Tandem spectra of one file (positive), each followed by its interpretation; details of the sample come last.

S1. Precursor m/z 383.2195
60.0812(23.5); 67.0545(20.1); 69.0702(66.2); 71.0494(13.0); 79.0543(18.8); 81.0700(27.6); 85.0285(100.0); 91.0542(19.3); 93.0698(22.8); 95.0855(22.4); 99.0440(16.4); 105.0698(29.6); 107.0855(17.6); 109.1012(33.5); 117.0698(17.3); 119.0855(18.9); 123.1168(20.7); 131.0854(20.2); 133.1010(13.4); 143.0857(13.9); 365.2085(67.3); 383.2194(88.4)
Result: Precursor loses H2O to 365.2085. By mass alone: 143.0857 C11H11+, 133.1010 C10H13+, 131.0854 C10H11+, 123.1168 C9H15+, 119.0855 C9H11+, 117.0698 C9H9+, 109.1012 C8H13+, 107.0855 C8H11+, 105.0698 C8H9+, 99.0440 C5H7O2+, 95.0855 C7H11+, 93.0698 C7H9+, 91.0542 C7H7+, 85.0285 C4H5O2+, 81.0700 C6H9+, 79.0543 C6H7+, 71.0494 C4H7O+, 69.0702 C5H9+, 67.0545 C5H7+, 60.0812 C3H10N+. tR 3.7 min.

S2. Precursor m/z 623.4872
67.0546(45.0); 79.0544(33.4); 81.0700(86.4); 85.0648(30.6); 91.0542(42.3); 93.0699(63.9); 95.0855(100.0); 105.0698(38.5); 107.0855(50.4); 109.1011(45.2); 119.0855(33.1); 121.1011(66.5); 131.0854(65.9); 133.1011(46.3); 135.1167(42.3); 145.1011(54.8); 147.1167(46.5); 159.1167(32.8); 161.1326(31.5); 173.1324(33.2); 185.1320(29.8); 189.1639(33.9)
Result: C37H67O7+; most likely C37H66O7 as [M+H]+. No structure assigned. Confidence 0.75. tR 3.7 min.
Fragment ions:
- 67.0546 = C5H7+
- 79.0544 = C6H7+
- 81.0700 = C6H9+
- 85.0648 = C5H9O+
- 91.0542 = C7H7+
- 93.0699 = C7H9+
- 95.0855 = C7H11+
- 105.0698 = C8H9+
- 107.0855 = C8H11+
- 109.1011 = C8H13+
- 119.0855 = C9H11+
- 121.1011 = C9H13+
- 131.0854 = C10H11+
- 133.1011 = C10H13+
- 135.1167 = C10H15+
- 145.1011 = C11H13+
- 147.1167 = C11H15+
- 159.1167 = C12H15+
- 161.1326 = C12H17+
- 173.1324 = C13H17+
- 185.1320 = C14H17+
- 189.1639 = C14H21+
Chance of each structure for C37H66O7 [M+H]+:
- Bullatacin, CCCCCCCCCCC(O)C1CCC(C2CCC(C(O)CCCCCCCCCCC(O)CC3=CC(C)OC3=O)O2)O1 (0.08)
- CCCCCCCCCCCC(O)C1CCC(C(O)CCC(O)C2CCC(CCCCCCCCC3=CC(C)OC3=O)O2)O1 (0.06)
- Squamostatin-D, CCCCCCCCCCC(O)C1CCC(C(O)CCC(O)C2CCC(CCCCCCCCCC3=CC(C)OC3=O)O2)O1 (0.06)
- CCCCCCCCCCC(O)C1CCC(C2CC(O)C(C(O)CCCCCCCCCCCCC3=CC(C)OC3=O)O2)O1 (0.05)
- Bullatacinone, CCCCCCCCCCC(O)C1CCC(C2CCC(C(O)CCCCCCCCCCC3CC(CC(C)=O)C(=O)O3)O2)O1 (0.05)
- none of these (0.70)

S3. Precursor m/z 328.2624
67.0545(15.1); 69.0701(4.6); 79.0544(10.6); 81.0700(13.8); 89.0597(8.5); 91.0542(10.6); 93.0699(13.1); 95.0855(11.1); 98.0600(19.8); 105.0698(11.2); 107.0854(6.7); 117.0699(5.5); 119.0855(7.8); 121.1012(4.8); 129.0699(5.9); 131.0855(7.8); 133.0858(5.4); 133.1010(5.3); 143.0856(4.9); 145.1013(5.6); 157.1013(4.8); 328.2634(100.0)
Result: Tentative composition C22H34NO+. Confidence 0.52. tR 3.9 min.
Fragment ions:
- 67.0545 = C5H7+
- 69.0701 = C5H9+
- 79.0544 = C6H7+
- 81.0700 = C6H9+
- 91.0542 = C7H7+
- 93.0699 = C7H9+
- 95.0855 = C7H11+
- 98.0600 = C5H8NO+
- 105.0698 = C8H9+
- 107.0854 = C8H11+
- 117.0699 = C9H9+
- 119.0855 = C9H11+
- 121.1012 = C9H13+
- 129.0699 = C10H9+ (C12H25NO lost)
- 131.0855 = C10H11+ (C12H23NO lost)
- 133.1010 = C10H13+ (C12H21NO lost)
- 143.0856 = C11H11+ (C11H23NO lost)
- 145.1013 = C11H13+ (C11H21NO lost)
- 157.1013 = C12H13+ (C10H21NO lost)
- 328.2634 = C22H34NO+ precursor
Chance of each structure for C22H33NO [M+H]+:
- CCC=CCC=CCC=CCC=CCC=CCCCC1=NCCO1 (in silico) (0.06)
- none of these (0.94)

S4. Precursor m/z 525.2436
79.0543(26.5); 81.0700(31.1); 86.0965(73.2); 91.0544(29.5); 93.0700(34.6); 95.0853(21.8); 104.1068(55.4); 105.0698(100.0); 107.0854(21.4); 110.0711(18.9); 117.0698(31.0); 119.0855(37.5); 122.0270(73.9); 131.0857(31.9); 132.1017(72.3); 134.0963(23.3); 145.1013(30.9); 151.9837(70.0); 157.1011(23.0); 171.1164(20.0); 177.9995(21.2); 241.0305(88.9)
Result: Ranked ion formulas (unconfirmed): C26H41N2O5S2+, score 0.38. By mass alone: 171.1164 C13H15+, 157.1011 C12H13+, 145.1013 C11H13+, 134.0963 C9H12N+, 132.1017 C6H14NO2+, 131.0857 C10H11+, 119.0855 C9H11+, 117.0698 C9H9+, 110.0711 C5H8N3+, 107.0854 C8H11+, 105.0698 C8H9+, 104.1068 C5H14NO+, 95.0853 C7H11+, 93.0700 C7H9+, 91.0544 C7H7+, 86.0965 C5H12N+, 81.0700 C6H9+, 79.0543 C6H7+. tR 3.9 min.

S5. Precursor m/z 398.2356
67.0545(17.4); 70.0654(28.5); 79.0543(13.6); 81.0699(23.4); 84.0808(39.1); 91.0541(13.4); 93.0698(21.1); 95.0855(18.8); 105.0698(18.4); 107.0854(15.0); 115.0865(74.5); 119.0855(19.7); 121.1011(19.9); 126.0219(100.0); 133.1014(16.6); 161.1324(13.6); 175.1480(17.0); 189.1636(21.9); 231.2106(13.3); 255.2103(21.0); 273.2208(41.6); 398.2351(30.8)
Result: Tentatively the lipid FA 19:4 amide of taurine (C21H35NO4S, [M+H]+). Confidence 0.64. tR 4.1 min.
Fragment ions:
- 67.0545 = C5H7+
- 70.0654 = C4H8N+
- 79.0543 = C6H7+
- 81.0699 = C6H9+
- 84.0808 = C5H10N+
- 91.0541 = C7H7+
- 93.0698 = C7H9+
- 95.0855 = C7H11+
- 105.0698 = C8H9+
- 107.0854 = C8H11+
- 119.0855 = C9H11+
- 121.1011 = C9H13+
- 126.0219 = C2H8NO3S+
- 133.1014 = C10H13+
- 161.1324 = C12H17+
- 175.1480 = C13H19+
- 189.1636 = C14H21+
- 231.2106 = C17H27+ (C4H9NO4S lost)
- 255.2103 = C19H27+ (C2H9NO4S lost)
- 273.2208 = C19H29O+ (C2H7NO3S lost)
- 398.2351 = C21H36NO4S+ precursor

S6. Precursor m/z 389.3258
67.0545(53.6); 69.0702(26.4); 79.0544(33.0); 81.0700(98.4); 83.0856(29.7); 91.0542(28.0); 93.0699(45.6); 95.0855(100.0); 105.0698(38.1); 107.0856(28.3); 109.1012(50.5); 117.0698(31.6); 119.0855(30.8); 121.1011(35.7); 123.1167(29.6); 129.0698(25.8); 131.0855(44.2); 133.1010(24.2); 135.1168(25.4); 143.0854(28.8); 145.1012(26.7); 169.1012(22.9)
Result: C22H45O5+; most likely C22H44O5 as [M+H]+. No structure assigned. A better scan would help confirm this. Confidence 0.87. tR 4.2 min.
Fragment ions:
- 67.0545 = C5H7+
- 69.0702 = C5H9+
- 79.0544 = C6H7+
- 81.0700 = C6H9+
- 83.0856 = C6H11+
- 91.0542 = C7H7+
- 93.0699 = C7H9+
- 95.0855 = C7H11+
- 105.0698 = C8H9+
- 107.0856 = C8H11+
- 109.1012 = C8H13+
- 117.0698 = C9H9+
- 119.0855 = C9H11+
- 121.1011 = C9H13+
- 123.1167 = C9H15+
- 129.0698 = C10H9+
- 131.0855 = C10H11+
- 133.1010 = C10H13+
- 135.1168 = C10H15+
- 143.0854 = C11H11+
- 145.1012 = C11H13+

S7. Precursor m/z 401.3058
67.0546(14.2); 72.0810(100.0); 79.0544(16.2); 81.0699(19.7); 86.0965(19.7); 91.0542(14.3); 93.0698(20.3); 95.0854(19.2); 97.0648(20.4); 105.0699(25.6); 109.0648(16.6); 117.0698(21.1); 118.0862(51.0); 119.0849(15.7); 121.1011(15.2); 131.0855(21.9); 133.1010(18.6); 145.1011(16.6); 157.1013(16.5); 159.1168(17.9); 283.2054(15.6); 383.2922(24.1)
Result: By mass alone: 159.1168 C12H15+, 157.1013 C12H13+, 145.1011 C11H13+, 133.1010 C10H13+, 131.0855 C10H11+, 121.1011 C9H13+, 119.0849 C9H11+, 118.0862 C5H12NO2+, 117.0698 C9H9+, 109.0648 C7H9O+, 105.0699 C8H9+, 97.0648 C6H9O+, 95.0854 C7H11+, 93.0698 C7H9+, 91.0542 C7H7+, 86.0965 C5H12N+, 81.0699 C6H9+, 79.0544 C6H7+, 72.0810 C4H10N+, 67.0546 C5H7+. tR 4.2 min.

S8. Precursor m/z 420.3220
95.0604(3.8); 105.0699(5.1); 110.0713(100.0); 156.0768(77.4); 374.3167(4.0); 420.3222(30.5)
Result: Tentatively the lipid FA 18:1 amide of histidine (C24H41N3O3, [M+H]+). Confidence 0.53. tR 4.2 min.
Fragment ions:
- 105.0699 = C8H9+
- 110.0713 = C5H8N3+
- 156.0768 = C6H10N3O2+
- 374.3167 = C23H40N3O+ (CH2O2 lost)
- 420.3222 = C24H42N3O3+ precursor

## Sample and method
Source given for the study: environmental samples
MS platform: Q Exactive
Preparation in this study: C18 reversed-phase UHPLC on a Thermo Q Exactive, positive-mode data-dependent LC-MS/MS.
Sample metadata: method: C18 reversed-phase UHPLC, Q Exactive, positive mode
Project: EMP 500 Metabolomics
Keywords: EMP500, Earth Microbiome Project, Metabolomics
